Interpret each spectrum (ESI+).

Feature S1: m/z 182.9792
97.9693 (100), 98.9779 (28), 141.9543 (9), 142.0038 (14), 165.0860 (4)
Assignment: Reads as inorganic or metal-containing ion. This scan alone may not settle the call. (p = 0.74). It comes off at 1.8 min.

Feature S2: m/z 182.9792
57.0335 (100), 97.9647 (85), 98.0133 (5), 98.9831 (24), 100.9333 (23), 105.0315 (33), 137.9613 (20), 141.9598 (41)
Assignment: Reads as inorganic or metal-containing ion. This scan alone may not settle the call. (p = 0.74). It comes off at 3.7 min.

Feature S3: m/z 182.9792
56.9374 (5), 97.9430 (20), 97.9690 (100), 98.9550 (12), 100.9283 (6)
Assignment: Reads as inorganic or metal-containing ion. (p = 0.80). It comes off at 4.1 min.

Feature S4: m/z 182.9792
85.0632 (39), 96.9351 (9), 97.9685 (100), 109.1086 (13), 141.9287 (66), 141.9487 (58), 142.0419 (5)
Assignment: Reads as inorganic or metal-containing ion. This scan alone may not settle the call. (p = 0.76). It comes off at 5.0 min.

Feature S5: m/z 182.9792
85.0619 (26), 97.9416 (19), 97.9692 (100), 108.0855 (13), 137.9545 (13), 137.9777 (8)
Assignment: Reads as inorganic or metal-containing ion. (p = 0.80). It comes off at 7.1 min.

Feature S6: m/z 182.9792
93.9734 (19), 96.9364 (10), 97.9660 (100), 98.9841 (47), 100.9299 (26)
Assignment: Reads as inorganic or metal-containing ion. This scan alone may not settle the call. (p = 0.78). It comes off at 7.6 min.

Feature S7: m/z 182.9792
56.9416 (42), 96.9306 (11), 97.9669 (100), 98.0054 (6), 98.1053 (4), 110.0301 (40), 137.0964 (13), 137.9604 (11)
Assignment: Reads as inorganic or metal-containing ion. This scan alone may not settle the call. (p = 0.76). It comes off at 9.2 min.

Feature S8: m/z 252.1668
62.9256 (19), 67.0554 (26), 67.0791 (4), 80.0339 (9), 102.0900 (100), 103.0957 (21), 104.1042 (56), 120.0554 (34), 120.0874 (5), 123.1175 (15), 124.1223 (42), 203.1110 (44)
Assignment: Low-mass fragments fit 123.1175 C9H15+, 67.0554 C5H7+. It comes off at 10.4 min.

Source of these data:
Species: Streptomyces sp.
MS platform: 6530A Q-TOF LC/MS
Study design: Extracts of environmental Streptomyces and Nocardia actinobacterial isolates from Mexico were profiled by LC-MS/MS for natural products discovery. The design is a survey of isolates without treatment groups.
Latitude and longitude as deposited: 18.06 N, 89.48 W
Title: Mexican Actinobacterial Isolates
